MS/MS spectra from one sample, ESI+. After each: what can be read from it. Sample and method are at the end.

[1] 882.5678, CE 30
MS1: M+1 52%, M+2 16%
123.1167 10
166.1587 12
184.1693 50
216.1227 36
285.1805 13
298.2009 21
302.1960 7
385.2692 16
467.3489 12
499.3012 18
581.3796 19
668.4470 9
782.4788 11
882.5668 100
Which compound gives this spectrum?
Low-mass fragments fit 166.1587 C11H20N+, 123.1167 C9H15+. Formula: undetermined. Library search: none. RT 1.7 min.

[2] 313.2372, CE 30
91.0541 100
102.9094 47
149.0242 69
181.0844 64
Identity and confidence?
Tentative composition C18H33O4+. A better scan would help confirm this. The spectrum may be mixed. RT 1.7 min.

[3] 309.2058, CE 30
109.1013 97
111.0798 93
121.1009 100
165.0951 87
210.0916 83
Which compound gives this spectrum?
Tentative composition C18H29O4+. The spectrum may be mixed. RT 1.7 min.
Annotated peaks: 121.1009 C9H13+; 111.0798 C7H11O+; 109.1013 C8H13+

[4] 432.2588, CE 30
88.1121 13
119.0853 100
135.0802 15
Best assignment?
Tentative composition C21H38NO8+. This spectrum alone may not be enough to confirm it. The spectrum may be mixed. RT 1.7 min.
Annotated peaks: 135.0802 C9H11O+; 119.0853 C9H11+

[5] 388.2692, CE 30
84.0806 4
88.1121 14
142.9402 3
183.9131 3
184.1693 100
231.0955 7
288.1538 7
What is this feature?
Tentative composition C20H38NO6+. A better scan would help confirm this. The spectrum may be mixed. RT 1.7 min.
Annotated peaks: 184.1693 C11H22NO+; 88.1121 C5H14N+; 84.0806 C5H10N+

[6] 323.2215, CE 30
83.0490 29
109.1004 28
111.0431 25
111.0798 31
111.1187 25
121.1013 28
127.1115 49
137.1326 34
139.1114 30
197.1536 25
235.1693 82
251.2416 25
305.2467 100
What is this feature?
Composition C19H31O4+; not identified further. A better scan would help confirm this. The spectrum may be mixed. RT 1.7 min.
Annotated peaks: 235.1693 C15H23O2+; 197.1536 C12H21O2+; 139.1114 C9H15O+; 137.1326 C10H17+; 127.1115 C8H15O+; 121.1013 C9H13+; 111.0798 C7H11O+; 111.0431 C6H7O2+; 109.1004 C8H13+; 83.0490 C5H7O+

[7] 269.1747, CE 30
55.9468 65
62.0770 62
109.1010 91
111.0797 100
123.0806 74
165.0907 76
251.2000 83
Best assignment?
Composition C15H25O4+; not identified further. A better scan would help confirm this. The spectrum may be mixed. RT 1.7 min.
Annotated peaks: 165.0907 C10H13O2+; 123.0806 C8H11O+; 111.0797 C7H11O+; 109.1010 C8H13+

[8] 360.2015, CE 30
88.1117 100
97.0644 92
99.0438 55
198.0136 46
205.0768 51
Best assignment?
Tentative composition C17H30NO7+. A better scan would help confirm this. The spectrum may be mixed. RT 1.7 min.
Annotated peaks: 99.0438 C5H7O2+; 97.0644 C6H9O+; 88.1117 C5H14N+

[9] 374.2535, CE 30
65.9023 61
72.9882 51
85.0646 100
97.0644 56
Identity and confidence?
Tentative composition C19H36NO6+. The spectrum may be mixed. RT 1.7 min.
Annotated peaks: 97.0644 C6H9O+; 85.0646 C5H9O+

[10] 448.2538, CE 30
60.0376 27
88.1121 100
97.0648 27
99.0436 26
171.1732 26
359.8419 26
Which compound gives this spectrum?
Tentative composition C21H38NO9+. Another ion of the same compound would help confirm this. The spectrum may be mixed. RT 1.7 min.
Annotated peaks: 171.1732 C11H23O+; 99.0436 C5H7O2+; 97.0648 C6H9O+; 88.1121 C5H14N+

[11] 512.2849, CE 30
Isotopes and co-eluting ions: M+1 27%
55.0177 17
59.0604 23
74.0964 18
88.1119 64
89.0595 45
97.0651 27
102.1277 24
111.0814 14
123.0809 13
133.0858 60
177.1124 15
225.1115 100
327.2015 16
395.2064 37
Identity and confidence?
Tentative composition C26H42NO9+. RT 1.7 min.
Annotated peaks: 395.2064 C21H31O7+; 327.2015 C14H31O8+; 225.1115 C12H17O4+; 177.1124 C8H17O4+; 133.0858 C6H13O3+; 123.0809 C8H11O+; 97.0651 C6H9O+; 89.0595 C4H9O2+; 55.0177 C3H3O+

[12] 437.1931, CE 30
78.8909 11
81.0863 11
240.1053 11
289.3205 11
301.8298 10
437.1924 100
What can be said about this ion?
Tentative composition C24H30NaO6+. A better scan would help confirm this. The spectrum may be mixed. RT 1.7 min.

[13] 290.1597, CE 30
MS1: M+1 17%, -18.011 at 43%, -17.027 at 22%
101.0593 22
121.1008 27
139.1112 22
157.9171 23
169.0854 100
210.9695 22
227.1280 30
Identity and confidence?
C13H24NO6+; most likely C13H20O6 as [M+NH4]+. No structure assigned. A better scan would help confirm this. RT 1.7 min.
Ranked candidates for C13H20O6 [M+NH4]+: 6,8-dioxotridecanedioic acid, O=C(O)CCCCC(=O)CC(=O)CCCCC(=O)O: 0.04; CCC1CC(=O)OC(C)CC(=O)OC(C)CC(=O)O1: 0.03; CC(C)(CC(=O)CC(=O)CC(C)(C)C(=O)O)C(=O)O (in silico): 0.03; other: 0.90
Annotated peaks: 227.1280 C12H19O4+; 169.0854 C9H13O3+; 139.1112 C9H15O+; 121.1008 C9H13+; 101.0593 C5H9O2+

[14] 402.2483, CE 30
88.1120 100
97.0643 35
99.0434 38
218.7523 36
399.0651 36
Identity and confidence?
Tentative composition C20H36NO7+. A better scan would help confirm this. The spectrum may be mixed. RT 1.7 min.
Annotated peaks: 99.0434 C5H7O2+; 97.0643 C6H9O+; 88.1120 C5H14N+

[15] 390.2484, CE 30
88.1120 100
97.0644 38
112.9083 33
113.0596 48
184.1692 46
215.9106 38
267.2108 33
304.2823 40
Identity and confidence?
Tentative composition C19H36NO7+. A better scan would help confirm this. The spectrum may be mixed. RT 1.7 min.
Annotated peaks: 184.1692 C11H22NO+; 113.0596 C6H9O2+; 97.0644 C6H9O+; 88.1120 C5H14N+

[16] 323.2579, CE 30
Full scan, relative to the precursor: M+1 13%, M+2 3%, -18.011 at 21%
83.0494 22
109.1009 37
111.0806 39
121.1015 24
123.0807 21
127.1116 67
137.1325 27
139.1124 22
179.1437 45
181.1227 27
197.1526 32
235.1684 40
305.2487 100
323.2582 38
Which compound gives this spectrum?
Composition C20H35O3+; not identified further. RT 1.7 min.
Annotated peaks: 323.2582 C20H35O3+ (precursor); 235.1684 C15H23O2+; 197.1526 C12H21O2+; 181.1227 C11H17O2+; 179.1437 C12H19O+; 139.1124 C9H15O+; 137.1325 C10H17+; 127.1116 C8H15O+; 123.0807 C8H11O+; 121.1015 C9H13+; 111.0806 C7H11O+; 109.1009 C8H13+; 83.0494 C5H7O+

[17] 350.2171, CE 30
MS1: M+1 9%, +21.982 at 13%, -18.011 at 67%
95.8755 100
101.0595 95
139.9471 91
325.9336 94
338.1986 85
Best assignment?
Tentative composition C16H32NO7+. Another ion of the same compound would help confirm this. Much of the strong signal is not assigned to this ion. RT 1.7 min.

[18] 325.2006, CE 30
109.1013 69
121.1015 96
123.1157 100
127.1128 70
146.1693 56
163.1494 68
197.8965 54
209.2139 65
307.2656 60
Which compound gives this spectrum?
Composition C18H29O5+; not identified further. A better scan would help confirm this. The spectrum may be mixed. RT 1.7 min.

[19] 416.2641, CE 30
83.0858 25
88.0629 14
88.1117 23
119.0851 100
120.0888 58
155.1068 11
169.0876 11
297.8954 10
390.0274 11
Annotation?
Low-mass fragments fit 155.1068 C9H15O2+, 119.0851 C9H11+, 88.1117 C5H14N+, 83.0858 C6H11+. Formula: undetermined. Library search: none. The spectrum may be mixed. RT 1.7 min.

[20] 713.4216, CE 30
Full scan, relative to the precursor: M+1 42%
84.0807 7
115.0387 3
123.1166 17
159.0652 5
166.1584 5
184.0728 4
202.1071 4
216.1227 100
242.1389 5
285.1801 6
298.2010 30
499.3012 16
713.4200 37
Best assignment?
Tentative composition C36H61N2O12+. RT 1.7 min.
Annotated peaks: 713.4200 C36H61N2O12+ (precursor); 499.3012 C25H43N2O8+; 298.2010 C16H28NO4+; 285.1801 C14H25N2O4+; 242.1389 C12H20NO4+; 216.1227 C10H18NO4+; 166.1584 C11H20N+; 159.0652 C7H11O4+; 123.1166 C9H15+; 84.0807 C5H10N+

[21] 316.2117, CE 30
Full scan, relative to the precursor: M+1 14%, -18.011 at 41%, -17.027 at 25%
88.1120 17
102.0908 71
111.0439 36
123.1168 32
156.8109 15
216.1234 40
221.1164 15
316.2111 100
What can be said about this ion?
Tentatively COC(=O)CCC(=O)OCCN1C(C)(C)CC(O)CC1(C)C (C16H29NO5, [M+H]+). RT 1.7 min.
Ranked candidates for C16H29NO5 [M+H]+: COC(=O)CCC(=O)OCCN1C(C)(C)CC(O)CC1(C)C: 0.53; C=C(CC(=O)OC)OOCCN1C(C)(C)CC(O)CC1(C)C: 0.05; other: 0.42
Annotated peaks: 316.2111 C16H30NO5+ (precursor); 221.1164 C13H17O3+; 216.1234 C10H18NO4+; 123.1168 C9H15+; 111.0439 C6H7O2+; 102.0908 C5H12NO+; 88.1120 C5H14N+

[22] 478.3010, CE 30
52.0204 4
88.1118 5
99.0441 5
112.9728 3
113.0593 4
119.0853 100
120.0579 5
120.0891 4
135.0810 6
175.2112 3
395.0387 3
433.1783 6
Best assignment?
Low-mass fragments fit 119.0853 C9H11+, 88.1118 C5H14N+. Formula: undetermined. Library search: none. The spectrum may be mixed. RT 1.7 min.

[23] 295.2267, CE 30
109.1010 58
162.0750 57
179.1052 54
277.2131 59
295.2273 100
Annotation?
Composition C18H31O3+; not identified further. A better scan would help confirm this. The spectrum may be mixed. RT 1.7 min.

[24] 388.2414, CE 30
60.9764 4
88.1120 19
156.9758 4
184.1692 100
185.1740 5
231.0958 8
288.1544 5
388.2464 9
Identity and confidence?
Tentative formulas, best first: C22H34N3OS+, score 0.60. The first would be C22H33N3OS as [M+H]+. Assuming C22H34N3OS+: assigned ions: 184.1692 C11H22NO+, 88.1120 C5H14N+. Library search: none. The spectrum may be mixed. RT 1.7 min.

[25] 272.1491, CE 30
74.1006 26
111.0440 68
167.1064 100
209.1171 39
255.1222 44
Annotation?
Tentative composition C13H22NO5+. The spectrum may be mixed. RT 1.7 min.
Annotated peaks: 255.1222 C13H19O5+; 209.1171 C12H17O3+; 167.1064 C10H15O2+; 111.0440 C6H7O2+

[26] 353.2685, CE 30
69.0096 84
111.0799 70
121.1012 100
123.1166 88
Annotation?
Tentative composition C21H37O4+. The spectrum may be mixed. RT 1.7 min.
Ranked candidates for C21H36O4 [M+H]+: CCC=CC(CC)CC(C)=CC1(CC)CC(CC)C(CC(=O)O)OO1: 0.16; CCC1(COCC2CC3CC(COCC4(CC)COC4)C2C3)COC1: 0.06; CCC1(COC2CC3(C)CC2(C)CC3OCC2(CC)COC2)COC1: 0.04; Sterebin L, COCC=C(C)C=CC1C(C)(O)C(O)C(O)C2C(C)(C)CCCC21C: 0.04; C=C(CC(=O)C(C)CCCC1(C)OC1CCC(=CCO)CO)C(C)C: 0.04; other: 0.66
Annotated peaks: 123.1166 C9H15+; 121.1012 C9H13+; 111.0799 C7H11O+

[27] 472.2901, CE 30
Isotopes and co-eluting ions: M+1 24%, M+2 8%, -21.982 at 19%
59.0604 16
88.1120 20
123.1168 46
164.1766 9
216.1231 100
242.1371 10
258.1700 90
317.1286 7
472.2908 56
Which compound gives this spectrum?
Low-mass fragments fit 123.1168 C9H15+, 88.1120 C5H14N+, 59.0604 C2H7N2+. Formula: undetermined. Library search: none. RT 1.7 min.

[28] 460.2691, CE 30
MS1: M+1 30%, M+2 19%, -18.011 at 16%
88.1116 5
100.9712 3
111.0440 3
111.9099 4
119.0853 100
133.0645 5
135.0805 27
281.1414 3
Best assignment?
Tentative composition C26H38NO6+. A better scan would help confirm this. RT 1.7 min.
Annotated peaks: 135.0805 C9H11O+; 133.0645 C9H9O+; 119.0853 C9H11+; 88.1116 C5H14N+

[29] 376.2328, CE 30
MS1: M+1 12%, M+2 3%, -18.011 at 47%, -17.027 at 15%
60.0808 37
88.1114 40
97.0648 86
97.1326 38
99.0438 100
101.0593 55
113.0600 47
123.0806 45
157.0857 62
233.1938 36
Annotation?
Tentative composition C18H34NO7+. A better scan would help confirm this. RT 1.7 min.
Annotated peaks: 157.0857 C8H13O3+; 123.0806 C8H11O+; 113.0600 C6H9O2+; 101.0593 C5H9O2+; 99.0438 C5H7O2+; 97.0648 C6H9O+; 88.1114 C5H14N+; 60.0808 C3H10N+

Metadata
Sample origin: Caenorhabditis elegans
Mass spectrometer: Thermo Orbitrap ID-X Tribrid
Method: positive mode lipidomics, C18
Genotype: osm-8(dr170) mutant
Time: day 1 adult
Medium: NGM plates with OP50, 51 mM NaCl
Material: whole worms (day 1 adults)
Run details: sample source: C.Elegans tissue
Data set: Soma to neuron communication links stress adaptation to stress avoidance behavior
